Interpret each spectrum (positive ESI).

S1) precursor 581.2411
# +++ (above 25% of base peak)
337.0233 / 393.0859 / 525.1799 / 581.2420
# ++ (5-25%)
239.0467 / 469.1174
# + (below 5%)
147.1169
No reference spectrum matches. Formula candidates: C29H43O8P2+, score 0.18. Mass differences fit C4H8 to 525.1799. Low-mass fragments fit 147.1169 C11H15+. tR 8.1 min.

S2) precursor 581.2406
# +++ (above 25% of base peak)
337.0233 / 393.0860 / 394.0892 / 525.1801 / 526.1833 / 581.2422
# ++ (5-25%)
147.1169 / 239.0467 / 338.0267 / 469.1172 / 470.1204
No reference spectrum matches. No confident formula. Mass differences fit C4H8 to 525.1801. Low-mass fragments fit 147.1169 C11H15+. tR 8.0 min.

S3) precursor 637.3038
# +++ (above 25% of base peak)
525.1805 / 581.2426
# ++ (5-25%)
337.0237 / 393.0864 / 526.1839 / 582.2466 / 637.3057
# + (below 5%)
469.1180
Tentative composition C33H51O8P2+. tR 7.9 min.
Ranked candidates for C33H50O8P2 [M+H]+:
- CC(C)(C)c1ccc(OP2(=O)OCC3(CO2)COP(=O)(Oc2ccc(C(C)(C)C)cc2C(C)(C)C)OC3)c(C(C)(C)C)c1 (47%)
- other (53%)
Peak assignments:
- 337.0237 = C11H15O8P2+
- 393.0864 = C15H23O8P2+
- 469.1180 = C21H27O8P2+
- 525.1805 = C25H35O8P2+
- 581.2426 = C29H43O8P2+ (loss of C4H8)
- 637.3057 = C33H51O8P2+ precursor

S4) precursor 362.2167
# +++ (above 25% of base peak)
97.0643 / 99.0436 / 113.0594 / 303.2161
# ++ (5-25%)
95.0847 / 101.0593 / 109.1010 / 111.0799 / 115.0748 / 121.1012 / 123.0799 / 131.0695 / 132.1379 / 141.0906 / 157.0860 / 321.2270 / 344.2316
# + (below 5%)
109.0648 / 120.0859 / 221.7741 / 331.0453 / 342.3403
C17H32NO7+; most likely C17H28O7 as [M+NH4]+. No structure assigned. This scan alone may not settle the call. tR 8.4 min.
Peak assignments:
- 95.0847 = C7H11+
- 97.0643 = C6H9O+
- 99.0436 = C5H7O2+
- 101.0593 = C5H9O2+
- 109.0648 = C7H9O+
- 109.1010 = C8H13+
- 111.0799 = C7H11O+
- 113.0594 = C6H9O2+
- 115.0748 = C6H11O2+
- 121.1012 = C9H13+
- 123.0799 = C8H11O+
- 131.0695 = C6H11O3+
- 141.0906 = C8H13O2+
- 157.0860 = C8H13O3+
- 303.2161 = C16H31O5+ (loss of CHNO2)

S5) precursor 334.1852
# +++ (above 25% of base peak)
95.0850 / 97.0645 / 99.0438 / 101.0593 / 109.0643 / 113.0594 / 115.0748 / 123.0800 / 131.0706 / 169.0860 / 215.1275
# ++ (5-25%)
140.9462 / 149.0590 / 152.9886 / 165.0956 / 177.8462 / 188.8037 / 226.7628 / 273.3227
Tentative composition C15H28NO7+. This spectrum alone may not be enough to confirm it. tR 8.3 min.
Peak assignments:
- 95.0850 = C7H11+
- 97.0645 = C6H9O+
- 99.0438 = C5H7O2+
- 101.0593 = C5H9O2+
- 109.0643 = C7H9O+
- 113.0594 = C6H9O2+
- 115.0748 = C6H11O2+
- 123.0800 = C8H11O+
- 131.0706 = C6H11O3+
- 149.0590 = C9H9O2+
- 169.0860 = C9H13O3+
- 215.1275 = C11H19O4+

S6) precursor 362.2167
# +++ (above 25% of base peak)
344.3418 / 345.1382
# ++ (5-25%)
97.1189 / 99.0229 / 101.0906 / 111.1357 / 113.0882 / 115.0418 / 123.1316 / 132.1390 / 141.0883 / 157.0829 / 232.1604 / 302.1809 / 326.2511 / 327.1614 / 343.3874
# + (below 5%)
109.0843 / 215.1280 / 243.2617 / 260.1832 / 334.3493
Ion formula C17H32NO7+; adduct and structure open. This scan alone may not settle the call. tR 7.4 min.

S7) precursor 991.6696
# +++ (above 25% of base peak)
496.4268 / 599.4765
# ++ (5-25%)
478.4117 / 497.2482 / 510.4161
Ion formula C48H101N2O14P2+; adduct and structure open. This scan alone may not settle the call. tR 7.5 min.
Peak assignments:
- 510.4161 = C30H56NO5+

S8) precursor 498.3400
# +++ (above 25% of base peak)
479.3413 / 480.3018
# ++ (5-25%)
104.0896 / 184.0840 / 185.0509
Tentative composition C27H48NO7+. This scan alone may not settle the call. Much of the strong signal is not assigned to this ion. tR 7.5 min.

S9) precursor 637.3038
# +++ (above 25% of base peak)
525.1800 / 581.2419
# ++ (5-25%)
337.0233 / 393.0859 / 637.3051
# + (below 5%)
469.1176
Tentative composition C33H51O8P2+. This ion alone may not settle the call. tR 8.2 min.
Peak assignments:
- 337.0233 = C11H15O8P2+
- 393.0859 = C15H23O8P2+
- 469.1176 = C21H27O8P2+
- 525.1800 = C25H35O8P2+
- 581.2419 = C29H43O8P2+ (loss of C4H8)
- 637.3051 = C33H51O8P2+ precursor

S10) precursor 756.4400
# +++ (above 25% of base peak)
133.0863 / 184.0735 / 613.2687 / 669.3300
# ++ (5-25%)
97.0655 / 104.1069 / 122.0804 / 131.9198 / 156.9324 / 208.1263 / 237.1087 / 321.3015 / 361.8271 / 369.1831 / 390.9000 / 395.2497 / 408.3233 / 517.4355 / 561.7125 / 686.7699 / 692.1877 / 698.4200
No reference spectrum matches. No confident formula. Low-mass fragments fit 133.0863 C6H13O3+, 122.0804 C4H12NO3+, 104.1069 C5H14NO+. tR 8.3 min.

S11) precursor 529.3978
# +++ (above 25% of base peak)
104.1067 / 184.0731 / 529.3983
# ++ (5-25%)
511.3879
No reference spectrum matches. Formula candidates: C25H58N2O7P+, score 0.23. Mass differences fit H2O to 511.3879. Low-mass fragments fit 104.1067 C5H14NO+. tR 7.9 min.

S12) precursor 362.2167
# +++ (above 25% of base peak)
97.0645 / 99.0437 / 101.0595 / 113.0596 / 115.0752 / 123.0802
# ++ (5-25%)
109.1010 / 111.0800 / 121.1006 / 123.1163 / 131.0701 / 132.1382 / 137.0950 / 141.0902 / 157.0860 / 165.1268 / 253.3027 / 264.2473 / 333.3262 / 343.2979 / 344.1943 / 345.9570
C17H32NO7+; most likely C17H28O7 as [M+NH4]+. No structure assigned. tR 7.4 min.
Peak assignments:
- 97.0645 = C6H9O+
- 99.0437 = C5H7O2+
- 101.0595 = C5H9O2+
- 109.1010 = C8H13+
- 111.0800 = C7H11O+
- 113.0596 = C6H9O2+
- 115.0752 = C6H11O2+
- 121.1006 = C9H13+
- 123.0802 = C8H11O+
- 123.1163 = C9H15+
- 131.0701 = C6H11O3+
- 137.0950 = C9H13O+
- 141.0902 = C8H13O2+
- 157.0860 = C8H13O3+
- 165.1268 = C11H17O+

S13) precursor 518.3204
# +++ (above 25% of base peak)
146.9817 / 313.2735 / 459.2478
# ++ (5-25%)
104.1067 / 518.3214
Tentatively the lipid LPC 16:0 (C24H50NO7P, [M+Na]+). tR 7.4 min.
Peak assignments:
- 104.1067 = C5H14NO+
- 146.9817 = C2H5NaO4P+
- 313.2735 = C19H37O3+
- 459.2478 = C21H41NaO7P+ (loss of C3H9N)
- 518.3214 = C24H50NNaO7P+ precursor

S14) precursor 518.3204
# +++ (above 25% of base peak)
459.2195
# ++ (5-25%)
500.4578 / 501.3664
Ion formula C24H50NNaO7P+; adduct and structure open. This scan alone may not settle the call. Much of the strong signal is not assigned to this ion. tR 7.4 min.

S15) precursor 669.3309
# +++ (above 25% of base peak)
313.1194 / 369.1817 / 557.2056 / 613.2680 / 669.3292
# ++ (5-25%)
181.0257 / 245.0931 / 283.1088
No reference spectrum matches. Formula candidates: C41H46N2NaO5+, score 0.09. Mass differences fit C4H8 to 613.2680. tR 8.4 min.

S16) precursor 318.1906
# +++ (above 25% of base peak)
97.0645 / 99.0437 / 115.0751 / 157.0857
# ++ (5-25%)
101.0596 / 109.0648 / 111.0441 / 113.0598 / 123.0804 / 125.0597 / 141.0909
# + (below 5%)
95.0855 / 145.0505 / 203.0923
C15H28NO6+; most likely C15H24O6 as [M+NH4]+. No structure assigned. tR 7.5 min.
Ranked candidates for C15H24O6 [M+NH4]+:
- CC=COC1C(C2COC(C)(C)O2)OC2OC(C)(C)OC21 (11%)
- other (89%)
Peak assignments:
- 95.0855 = C7H11+
- 97.0645 = C6H9O+
- 99.0437 = C5H7O2+
- 101.0596 = C5H9O2+
- 109.0648 = C7H9O+
- 111.0441 = C6H7O2+
- 113.0598 = C6H9O2+
- 115.0751 = C6H11O2+
- 123.0804 = C8H11O+
- 125.0597 = C7H9O2+
- 141.0909 = C8H13O2+
- 157.0857 = C8H13O3+

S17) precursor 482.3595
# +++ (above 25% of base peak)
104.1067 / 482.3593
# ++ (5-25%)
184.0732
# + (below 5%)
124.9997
Likely the lipid LPC O-16:0 (C24H52NO6P, [M+H]+). tR 8.2 min.
Peak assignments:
- 104.1067 = C5H14NO+
- 124.9997 = C2H6O4P+
- 184.0732 = C5H15NO4P+
- 482.3593 = C24H53NO6P+ precursor

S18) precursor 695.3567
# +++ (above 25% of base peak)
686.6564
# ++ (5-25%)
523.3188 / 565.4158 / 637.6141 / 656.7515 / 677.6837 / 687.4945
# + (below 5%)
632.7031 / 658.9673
Tentative composition C35H57N2O8P2+. This ion alone may not settle the call. Much of the strong signal is not assigned to this ion. tR 7.9 min.

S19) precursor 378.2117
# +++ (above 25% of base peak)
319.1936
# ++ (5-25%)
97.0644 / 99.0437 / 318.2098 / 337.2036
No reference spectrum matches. No confident formula. Low-mass fragments fit 99.0437 C5H7O2+, 97.0644 C6H9O+. tR 8.4 min.

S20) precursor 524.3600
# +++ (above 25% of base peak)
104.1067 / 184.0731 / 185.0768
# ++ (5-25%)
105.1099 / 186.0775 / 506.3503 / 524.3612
Ion formula C26H53NO7P+; adduct and structure open. Class: Glycerophospholipids. The selected precursor is its M+2 isotope peak. tR 7.8 min.

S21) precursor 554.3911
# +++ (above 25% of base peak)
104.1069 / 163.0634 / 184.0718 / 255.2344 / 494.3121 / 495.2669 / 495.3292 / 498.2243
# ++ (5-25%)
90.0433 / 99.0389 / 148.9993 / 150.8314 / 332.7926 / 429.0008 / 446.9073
Tentative composition C26H57N3O7P+. This scan alone may not settle the call. tR 7.7 min.
Peak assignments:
- 104.1069 = C5H14NO+
- 148.9993 = C4H6O4P+
- 184.0718 = C7H10N3O3+

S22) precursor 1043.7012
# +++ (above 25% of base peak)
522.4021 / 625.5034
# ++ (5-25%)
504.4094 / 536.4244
Ion formula C52H105N2O14P2+; adduct and structure open. This scan alone may not settle the call. Much of the strong signal is not assigned to this ion. tR 7.8 min.

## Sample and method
MS platform: LTQ Velos ETD
Method: LC-MS/MS lipidomics positive mode
Run type: pooled QC
Title: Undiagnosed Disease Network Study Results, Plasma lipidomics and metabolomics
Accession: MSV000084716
